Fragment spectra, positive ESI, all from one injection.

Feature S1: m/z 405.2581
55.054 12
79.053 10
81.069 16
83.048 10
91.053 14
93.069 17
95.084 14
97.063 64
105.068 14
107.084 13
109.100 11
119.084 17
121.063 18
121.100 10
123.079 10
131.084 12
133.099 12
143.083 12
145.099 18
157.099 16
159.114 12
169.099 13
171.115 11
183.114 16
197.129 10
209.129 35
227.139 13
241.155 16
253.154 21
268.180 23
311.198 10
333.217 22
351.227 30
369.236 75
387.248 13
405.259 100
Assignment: Mass differences fit H2O to 387.248, 2 H2O to 369.236, 3 H2O to 351.227. Low-mass fragments fit 55.054 C4H7+. Retention 331 s.

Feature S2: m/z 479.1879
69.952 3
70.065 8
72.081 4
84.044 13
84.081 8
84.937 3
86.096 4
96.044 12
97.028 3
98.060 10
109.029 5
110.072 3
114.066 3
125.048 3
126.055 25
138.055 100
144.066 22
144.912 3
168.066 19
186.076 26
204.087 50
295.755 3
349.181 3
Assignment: [M+H-H2O]+ of C19H32N2O13; probably (NAG)(NAM)-None, CC(=O)NC1C(OC2C(CO)OC(O)C(NC(C)=O)C2OC(C)C(=O)O)OC(CO)C(O)C1O or a near isomer. Retention 149 s.
Peak formulas, by exact mass: 70.065: C4H8N+ | 72.081: C4H10N+ | 84.044: C4H6NO+ | 84.081: C5H10N+ | 86.096: C5H12N+ | 96.044: C5H6NO+ | 98.060: C5H8NO+ | 109.029: C6H5O2+ | 126.055: C6H8NO2+ | 138.055: C7H8NO2+ | 144.066: C6H10NO3+ | 168.066: C8H10NO3+ | 186.076: C8H12NO4+ | 204.087: C8H14NO5+
Ranked candidates: 0.48 (NAG)(NAM)-None, CC(=O)NC1C(OC2C(CO)OC(O)C(NC(C)=O)C2OC(C)C(=O)O)OC(CO)C(O)C1O as [M+H-H2O]+ | 0.07 (NAG)(anNAM)-None, CC(=O)NC1C(OC2C3COC(O3)C(NC(C)=O)C2OC(C)C(=O)O)OC(CO)C(O)C1O as [M+H]+ | 0.07 beta-MurNAc-(1->4)-GlcpNAc, CC(=O)NC1C(O)OC(CO)C(OC2OC(CO)C(O)C(OC(C)C(=O)O)C2NC(C)=O)C1O as [M+H-H2O]+ | 0.03 CC(=O)NC1C(OC(=O)C(C)OC2C(O)C(CO)OC(O)C2NC(C)=O)OC(CO)C(O)C1O as [M+H-H2O]+ | 0.35 other

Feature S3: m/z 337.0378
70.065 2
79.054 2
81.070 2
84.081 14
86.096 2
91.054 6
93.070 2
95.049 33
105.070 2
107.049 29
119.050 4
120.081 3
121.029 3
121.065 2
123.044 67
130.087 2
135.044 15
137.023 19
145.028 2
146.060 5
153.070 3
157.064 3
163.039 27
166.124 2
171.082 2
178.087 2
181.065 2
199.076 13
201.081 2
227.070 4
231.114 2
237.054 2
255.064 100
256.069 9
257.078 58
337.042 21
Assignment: Low-mass fragments fit 123.044 C7H7O2+, 107.049 C7H7O+, 95.049 C6H7O+, 91.054 C7H7+, 84.081 C5H10N+. Retention 250 s.

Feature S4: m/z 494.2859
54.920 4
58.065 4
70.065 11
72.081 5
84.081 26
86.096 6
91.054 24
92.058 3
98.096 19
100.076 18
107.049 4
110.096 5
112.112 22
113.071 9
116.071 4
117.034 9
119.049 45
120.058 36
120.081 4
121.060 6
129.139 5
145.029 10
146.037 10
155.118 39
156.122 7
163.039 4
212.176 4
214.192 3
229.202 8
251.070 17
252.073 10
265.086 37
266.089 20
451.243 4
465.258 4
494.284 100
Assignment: Ranked ion formulas (unconfirmed): C25H40N3O7+, score 0.12. Low-mass fragments fit 155.118 C8H15N2O+, 129.139 C7H17N2+, 120.081 C8H10N+, 116.071 C5H10NO2+, 113.071 C5H9N2O+, 112.112 C7H14N+, 110.096 C7H12N+, 100.076 C5H10NO+, 98.096 C6H12N+, 91.054 C7H7+, 86.096 C5H12N+, 84.081 C5H10N+, 72.081 C4H10N+, 70.065 C4H8N+, 58.065 C3H8N+. Often a marker: 91.054 (benzyl or tropylium), 84.081 (lysine or pipecolate immonium), 70.065 (proline immonium); isomers are possible. Retention 224 s.

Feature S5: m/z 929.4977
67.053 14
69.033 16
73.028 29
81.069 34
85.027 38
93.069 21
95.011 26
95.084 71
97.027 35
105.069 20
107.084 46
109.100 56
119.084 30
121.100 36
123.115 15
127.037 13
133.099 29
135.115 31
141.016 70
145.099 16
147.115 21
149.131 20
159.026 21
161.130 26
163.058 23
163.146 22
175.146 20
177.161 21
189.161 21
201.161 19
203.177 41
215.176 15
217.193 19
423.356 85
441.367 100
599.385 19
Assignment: No confident match or formula. Retention 355 s.

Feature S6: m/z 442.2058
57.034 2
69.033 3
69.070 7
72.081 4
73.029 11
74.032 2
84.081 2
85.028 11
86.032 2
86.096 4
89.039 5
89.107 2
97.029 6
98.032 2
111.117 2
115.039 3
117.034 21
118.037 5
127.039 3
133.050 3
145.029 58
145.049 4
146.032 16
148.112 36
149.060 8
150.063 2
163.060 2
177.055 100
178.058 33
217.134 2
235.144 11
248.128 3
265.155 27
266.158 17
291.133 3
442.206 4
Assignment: Likely Diferuloyl putrescine, COc1cc(C=CC(=O)NCCCCNC(=O)C=Cc2ccc(O)c(OC)c2)ccc1O (C24H28N2O6, [M+H]+). The selected precursor is its M+1 isotope peak. Retention 284 s.

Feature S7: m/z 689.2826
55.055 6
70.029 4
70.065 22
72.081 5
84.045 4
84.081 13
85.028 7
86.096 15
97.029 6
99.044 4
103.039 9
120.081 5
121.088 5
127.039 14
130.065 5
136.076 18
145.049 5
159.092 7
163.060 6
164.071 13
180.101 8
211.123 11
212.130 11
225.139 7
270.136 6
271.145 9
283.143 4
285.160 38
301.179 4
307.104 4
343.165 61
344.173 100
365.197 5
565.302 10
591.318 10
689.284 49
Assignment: Low-mass fragments fit 159.092 C10H11N2+, 136.076 C8H10NO+, 127.039 C6H7O3+, 120.081 C8H10N+, 103.039 C4H7O3+, 97.029 C5H5O2+, 86.096 C5H12N+, 85.028 C4H5O2+, 84.081 C5H10N+, 70.065 C4H8N+, 55.055 C4H7+. Often a marker: 136.076 (tyrosine immonium), 70.065 (proline immonium); isomers are possible. Retention 259 s.

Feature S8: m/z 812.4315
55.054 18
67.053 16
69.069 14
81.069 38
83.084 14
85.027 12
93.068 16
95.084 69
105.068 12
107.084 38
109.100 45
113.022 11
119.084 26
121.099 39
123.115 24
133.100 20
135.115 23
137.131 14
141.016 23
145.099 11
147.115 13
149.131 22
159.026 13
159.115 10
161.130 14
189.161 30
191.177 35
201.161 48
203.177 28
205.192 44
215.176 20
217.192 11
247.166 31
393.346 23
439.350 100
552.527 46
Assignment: Low-mass fragments fit 55.054 C4H7+. Retention 399 s.

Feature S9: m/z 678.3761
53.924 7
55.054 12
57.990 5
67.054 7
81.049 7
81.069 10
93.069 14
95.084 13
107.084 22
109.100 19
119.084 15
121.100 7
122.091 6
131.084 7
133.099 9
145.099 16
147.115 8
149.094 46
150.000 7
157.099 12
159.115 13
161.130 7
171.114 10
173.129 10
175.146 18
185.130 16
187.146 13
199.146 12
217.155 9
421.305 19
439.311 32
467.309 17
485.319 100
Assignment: Low-mass fragments fit 67.054 C5H7+, 55.054 C4H7+. Retention 345 s.

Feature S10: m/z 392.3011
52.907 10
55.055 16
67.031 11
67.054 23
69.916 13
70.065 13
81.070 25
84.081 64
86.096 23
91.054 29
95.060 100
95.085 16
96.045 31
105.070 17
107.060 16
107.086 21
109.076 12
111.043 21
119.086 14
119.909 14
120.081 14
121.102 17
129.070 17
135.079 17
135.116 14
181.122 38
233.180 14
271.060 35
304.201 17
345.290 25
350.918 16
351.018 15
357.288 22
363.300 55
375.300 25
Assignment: Low-mass fragments fit 129.070 C10H9+, 121.102 C9H13+, 120.081 C8H10N+, 119.086 C9H11+, 109.076 C6H9N2+, 107.086 C8H11+, 107.060 C6H7N2+, 105.070 C8H9+, 96.045 C5H6NO+, 95.085 C7H11+, 95.060 C5H7N2+, 91.054 C7H7+, 86.096 C5H12N+, 84.081 C5H10N+, 81.070 C6H9+, 70.065 C4H8N+, 67.054 C5H7+, 55.055 C4H7+. Often a marker: 91.054 (benzyl or tropylium), 86.096 (leucine or isoleucine immonium), 84.081 (lysine or pipecolate immonium); isomers are possible. Retention 317 s.

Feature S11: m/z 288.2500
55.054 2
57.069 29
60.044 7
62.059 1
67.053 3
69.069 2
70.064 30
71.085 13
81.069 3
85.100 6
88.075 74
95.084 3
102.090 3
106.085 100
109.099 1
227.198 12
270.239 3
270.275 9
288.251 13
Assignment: Low-mass fragments fit 60.044 C2H6NO+, 57.069 C4H9+. Retention 403 s.

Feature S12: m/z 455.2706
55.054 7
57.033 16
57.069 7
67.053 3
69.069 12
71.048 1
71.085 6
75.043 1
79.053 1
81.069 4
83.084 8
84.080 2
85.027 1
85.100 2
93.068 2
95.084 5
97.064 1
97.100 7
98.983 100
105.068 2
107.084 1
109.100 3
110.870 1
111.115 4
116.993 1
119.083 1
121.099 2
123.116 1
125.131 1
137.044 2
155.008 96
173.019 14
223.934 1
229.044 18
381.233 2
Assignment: Low-mass fragments fit 57.069 C4H9+, 57.033 C3H5O+, 55.054 C4H7+. Retention 357 s.

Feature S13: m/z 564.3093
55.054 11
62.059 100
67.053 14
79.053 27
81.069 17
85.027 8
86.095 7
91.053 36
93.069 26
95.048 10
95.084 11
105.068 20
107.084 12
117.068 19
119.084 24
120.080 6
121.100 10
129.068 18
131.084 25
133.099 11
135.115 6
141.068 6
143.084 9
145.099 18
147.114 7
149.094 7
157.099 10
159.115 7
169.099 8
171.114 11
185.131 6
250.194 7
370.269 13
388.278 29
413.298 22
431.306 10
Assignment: Mass differences fit C6H8O6 to 388.278. Low-mass fragments fit 62.059 C2H8NO+, 55.054 C4H7+. Retention 354 s.

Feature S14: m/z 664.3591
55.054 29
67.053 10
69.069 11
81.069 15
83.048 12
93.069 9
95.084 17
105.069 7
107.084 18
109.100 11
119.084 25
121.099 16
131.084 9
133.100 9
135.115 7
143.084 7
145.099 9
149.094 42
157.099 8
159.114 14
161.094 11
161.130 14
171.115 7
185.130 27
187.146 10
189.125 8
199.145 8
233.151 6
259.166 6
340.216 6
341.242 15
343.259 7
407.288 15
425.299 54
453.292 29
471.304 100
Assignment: Low-mass fragments fit 67.053 C5H7+, 55.054 C4H7+. Retention 355 s.

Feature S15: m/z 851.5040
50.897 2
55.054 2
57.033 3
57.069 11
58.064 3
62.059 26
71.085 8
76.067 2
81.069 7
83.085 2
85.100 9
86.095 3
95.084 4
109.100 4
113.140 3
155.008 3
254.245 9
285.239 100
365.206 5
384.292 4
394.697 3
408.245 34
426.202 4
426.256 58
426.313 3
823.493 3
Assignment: The ion at 426.256 would be the monomer if this is a proton-bound dimer. Low-mass fragments fit 62.059 C2H8NO+, 57.069 C4H9+. Retention 409 s.

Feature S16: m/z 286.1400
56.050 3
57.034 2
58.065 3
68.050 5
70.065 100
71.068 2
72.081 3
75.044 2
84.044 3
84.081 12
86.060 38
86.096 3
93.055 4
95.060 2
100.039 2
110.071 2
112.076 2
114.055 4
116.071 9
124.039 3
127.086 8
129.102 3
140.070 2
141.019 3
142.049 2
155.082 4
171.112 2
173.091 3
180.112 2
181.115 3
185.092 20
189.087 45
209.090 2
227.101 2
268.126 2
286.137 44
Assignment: [M+H]+ of C12H19N3O5; a weak lead is O=C(O)CNC(=O)C1CC(O)CN1C(=O)C1CCCN1 or something close to it. Retention 66 s.
Peak formulas, by exact mass: 68.050: C4H6N+ | 70.065: C4H8N+ | 84.081: C5H10N+ | 86.060: C4H8NO+ | 93.055: C3H9O3+ | 114.055: C5H8NO2+ | 116.071: C5H10NO2+ | 127.086: C6H11N2O+ | 155.082: C7H11N2O2+ | 185.092: C8H13N2O3+ | 189.087: C7H13N2O4+ (loss of C5H7NO) | 286.137: C12H20N3O5+ (precursor)
Ranked candidates for C12H19N3O5 [M+H]+: 0.66 O=C(O)CNC(=O)C1CC(O)CN1C(=O)C1CCCN1 | 0.34 other

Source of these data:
Source: Mus musculus
MS platform: Q Exactive
Study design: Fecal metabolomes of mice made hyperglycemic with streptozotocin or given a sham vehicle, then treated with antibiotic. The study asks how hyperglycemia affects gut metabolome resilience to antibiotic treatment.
Sample: material: feces; method: Q Exactive; strain: C57BL/6J
Data set: Hyperglycemic Gut Antibiotic Resilience
Tags: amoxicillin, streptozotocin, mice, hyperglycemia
